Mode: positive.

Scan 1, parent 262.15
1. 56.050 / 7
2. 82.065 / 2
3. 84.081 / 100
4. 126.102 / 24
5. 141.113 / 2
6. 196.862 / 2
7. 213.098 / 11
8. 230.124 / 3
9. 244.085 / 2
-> Fragments with one fitting formula: 126.102 C6H12N3+, 56.050 C3H6N+. Eluted at 700 s.

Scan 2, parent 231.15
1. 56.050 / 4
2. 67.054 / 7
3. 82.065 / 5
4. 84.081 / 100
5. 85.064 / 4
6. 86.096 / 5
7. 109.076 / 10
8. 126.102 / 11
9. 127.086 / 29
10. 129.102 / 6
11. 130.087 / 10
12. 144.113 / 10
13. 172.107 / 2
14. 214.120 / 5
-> Fragments with one fitting formula: 109.076 C6H9N2+, 86.096 C5H12N+, 84.081 C5H10N+, 67.054 C5H7+. Commonly read as 84.081 (lysine or pipecolate immonium), though other structures fit. Eluted at 701 s.

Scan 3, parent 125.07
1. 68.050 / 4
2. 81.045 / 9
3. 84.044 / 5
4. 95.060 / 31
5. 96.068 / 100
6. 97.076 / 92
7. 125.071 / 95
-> Fragments with one fitting formula: 97.076 C5H9N2+, 95.060 C5H7N2+, 84.044 C4H6NO+, 81.045 C4H5N2+. Eluted at 701 s.

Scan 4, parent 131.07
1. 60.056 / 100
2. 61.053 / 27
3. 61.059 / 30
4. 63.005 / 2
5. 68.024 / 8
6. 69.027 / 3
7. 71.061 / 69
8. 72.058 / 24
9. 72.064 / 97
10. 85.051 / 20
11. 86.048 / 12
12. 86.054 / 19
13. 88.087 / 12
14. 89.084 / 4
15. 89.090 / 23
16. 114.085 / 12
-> Fragments with one fitting formula: 71.061 C3H7N2+. Eluted at 701 s.

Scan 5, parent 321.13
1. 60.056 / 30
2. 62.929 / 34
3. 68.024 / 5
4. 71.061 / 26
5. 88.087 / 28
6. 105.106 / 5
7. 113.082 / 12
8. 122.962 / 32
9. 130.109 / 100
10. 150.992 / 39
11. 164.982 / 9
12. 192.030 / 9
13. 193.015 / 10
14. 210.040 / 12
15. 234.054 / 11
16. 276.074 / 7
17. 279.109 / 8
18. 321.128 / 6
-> Fragments with one fitting formula: 113.082 C4H9N4+, 88.087 C3H10N3+, 71.061 C3H7N2+, 68.024 C2H2N3+. Eluted at 701 s.

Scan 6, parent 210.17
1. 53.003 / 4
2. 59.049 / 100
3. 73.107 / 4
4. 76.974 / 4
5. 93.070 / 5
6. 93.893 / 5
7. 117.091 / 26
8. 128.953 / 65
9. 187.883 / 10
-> Unassigned. Eluted at 702 s.

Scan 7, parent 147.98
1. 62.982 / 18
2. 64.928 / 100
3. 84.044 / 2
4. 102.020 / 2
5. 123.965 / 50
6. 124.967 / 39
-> Likely inorganic or metal-containing ion. Eluted at 703 s.

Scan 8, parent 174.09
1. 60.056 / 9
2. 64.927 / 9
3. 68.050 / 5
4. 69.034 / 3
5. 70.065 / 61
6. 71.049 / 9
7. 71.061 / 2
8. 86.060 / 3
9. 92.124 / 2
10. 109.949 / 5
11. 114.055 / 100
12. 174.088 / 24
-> Fragments with one fitting formula: 71.049 C4H7O+, 70.065 C4H8N+, 68.050 C4H6N+. Commonly read as 70.065 (proline immonium), though other structures fit. Eluted at 704 s.

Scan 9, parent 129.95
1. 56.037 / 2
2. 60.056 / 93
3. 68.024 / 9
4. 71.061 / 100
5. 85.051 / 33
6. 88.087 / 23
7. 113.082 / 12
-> Not annotated. Eluted at 704 s.

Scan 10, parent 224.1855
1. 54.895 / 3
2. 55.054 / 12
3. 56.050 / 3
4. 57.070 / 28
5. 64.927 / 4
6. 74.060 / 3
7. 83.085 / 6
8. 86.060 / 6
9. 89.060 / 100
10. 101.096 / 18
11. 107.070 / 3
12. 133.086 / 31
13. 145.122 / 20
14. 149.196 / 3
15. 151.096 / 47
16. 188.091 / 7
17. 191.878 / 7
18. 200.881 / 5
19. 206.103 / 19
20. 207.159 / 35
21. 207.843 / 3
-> Unassigned. Eluted at 705 s.

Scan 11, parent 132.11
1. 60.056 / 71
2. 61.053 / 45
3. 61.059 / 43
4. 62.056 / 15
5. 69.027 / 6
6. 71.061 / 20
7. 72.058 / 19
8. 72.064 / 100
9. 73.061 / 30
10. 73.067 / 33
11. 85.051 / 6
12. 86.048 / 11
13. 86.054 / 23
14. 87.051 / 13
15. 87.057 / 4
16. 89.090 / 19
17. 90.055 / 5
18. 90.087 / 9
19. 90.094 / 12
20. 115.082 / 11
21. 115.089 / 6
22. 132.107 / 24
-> Unassigned. Eluted at 705 s.

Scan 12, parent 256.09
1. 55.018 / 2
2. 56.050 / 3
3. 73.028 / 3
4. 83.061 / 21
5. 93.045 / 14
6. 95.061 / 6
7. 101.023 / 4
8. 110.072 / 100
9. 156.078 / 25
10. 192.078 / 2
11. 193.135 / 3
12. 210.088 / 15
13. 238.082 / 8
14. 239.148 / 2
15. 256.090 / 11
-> Fragments with one fitting formula: 110.072 C5H8N3+, 93.045 C5H5N2+, 83.061 C4H7N2+. Commonly read as 110.072 (histidine immonium), though other structures fit. Eluted at 705 s.

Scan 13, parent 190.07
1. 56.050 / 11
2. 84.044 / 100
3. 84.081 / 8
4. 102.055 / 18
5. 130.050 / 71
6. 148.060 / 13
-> Fragments with one fitting formula: 130.050 C5H8NO3+, 102.055 C4H8NO2+, 84.081 C5H10N+, 84.044 C4H6NO+, 56.050 C3H6N+. Commonly read as 84.044 (glutamate or glutamine fragment), though other structures fit. Eluted at 706 s.

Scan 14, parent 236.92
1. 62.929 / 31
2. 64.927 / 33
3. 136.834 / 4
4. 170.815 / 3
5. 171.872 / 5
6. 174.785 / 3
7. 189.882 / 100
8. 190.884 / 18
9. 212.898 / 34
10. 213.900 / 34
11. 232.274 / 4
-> Likely inorganic or metal-containing ion. Eluted at 706 s.

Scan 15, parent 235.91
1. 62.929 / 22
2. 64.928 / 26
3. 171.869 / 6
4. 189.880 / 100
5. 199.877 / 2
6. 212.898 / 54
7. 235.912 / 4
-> Likely inorganic or metal-containing ion. Eluted at 707 s.

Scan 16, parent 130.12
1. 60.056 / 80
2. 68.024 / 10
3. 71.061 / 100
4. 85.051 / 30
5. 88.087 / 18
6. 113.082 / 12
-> Fragments with one fitting formula: 88.087 C3H10N3+, 71.061 C3H7N2+. Eluted at 707 s.

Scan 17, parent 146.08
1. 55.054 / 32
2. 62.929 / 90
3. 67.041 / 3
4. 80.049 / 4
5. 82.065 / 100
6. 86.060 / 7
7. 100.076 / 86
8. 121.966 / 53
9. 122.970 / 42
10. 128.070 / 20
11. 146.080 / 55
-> Fragments with one fitting formula: 100.076 C5H10NO+, 86.060 C4H8NO+, 82.065 C5H8N+, 55.054 C4H7+. Eluted at 707 s.

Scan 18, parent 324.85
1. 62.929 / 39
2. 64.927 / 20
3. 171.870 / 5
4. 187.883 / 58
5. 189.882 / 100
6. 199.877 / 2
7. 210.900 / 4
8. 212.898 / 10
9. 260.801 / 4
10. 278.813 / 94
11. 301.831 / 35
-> Likely inorganic or metal-containing ion. Eluted at 708 s.

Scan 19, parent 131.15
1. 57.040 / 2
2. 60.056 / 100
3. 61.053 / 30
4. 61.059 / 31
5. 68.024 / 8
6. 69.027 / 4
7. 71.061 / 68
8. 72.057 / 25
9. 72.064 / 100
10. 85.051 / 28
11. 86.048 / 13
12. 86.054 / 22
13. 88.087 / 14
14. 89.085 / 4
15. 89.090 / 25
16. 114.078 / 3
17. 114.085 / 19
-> Unknown. Eluted at 709 s.

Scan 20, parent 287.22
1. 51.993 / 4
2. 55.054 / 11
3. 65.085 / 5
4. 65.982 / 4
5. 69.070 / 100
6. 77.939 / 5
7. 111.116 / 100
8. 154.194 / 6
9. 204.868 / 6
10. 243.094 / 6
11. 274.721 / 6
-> Fragments with one fitting formula: 111.116 C8H15+, 69.070 C5H9+, 55.054 C4H7+. Eluted at 709 s.

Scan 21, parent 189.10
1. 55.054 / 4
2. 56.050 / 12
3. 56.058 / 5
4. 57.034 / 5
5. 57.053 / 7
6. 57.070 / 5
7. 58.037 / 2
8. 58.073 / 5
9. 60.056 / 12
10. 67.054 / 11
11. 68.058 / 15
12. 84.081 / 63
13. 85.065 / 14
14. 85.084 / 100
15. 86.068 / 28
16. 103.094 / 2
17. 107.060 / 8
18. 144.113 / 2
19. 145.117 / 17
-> Fragments with one fitting formula: 107.060 C6H7N2+, 85.065 C5H9O+, 84.081 C5H10N+, 67.054 C5H7+, 56.050 C3H6N+. Commonly read as 84.081 (lysine or pipecolate immonium), though other structures fit. Eluted at 710 s.

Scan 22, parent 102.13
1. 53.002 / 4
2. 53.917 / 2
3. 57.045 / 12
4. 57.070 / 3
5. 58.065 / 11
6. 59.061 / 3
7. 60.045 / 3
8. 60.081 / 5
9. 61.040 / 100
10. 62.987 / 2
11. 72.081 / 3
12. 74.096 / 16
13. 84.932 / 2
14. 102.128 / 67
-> No annotation. Eluted at 710 s.

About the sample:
Species: Homo sapiens
Mass spectrometer: Q Exactive
Study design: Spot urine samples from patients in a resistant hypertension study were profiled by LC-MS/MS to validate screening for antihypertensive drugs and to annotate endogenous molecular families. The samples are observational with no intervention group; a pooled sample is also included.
Method: pHILIC, Q Exactive, positive mode MS/MS
Smoking: NonSmoker
Extract: chloroform/methanol/water (1:3:1)
Material: urine
Clinical group: resistant hypertension patients
Dataset: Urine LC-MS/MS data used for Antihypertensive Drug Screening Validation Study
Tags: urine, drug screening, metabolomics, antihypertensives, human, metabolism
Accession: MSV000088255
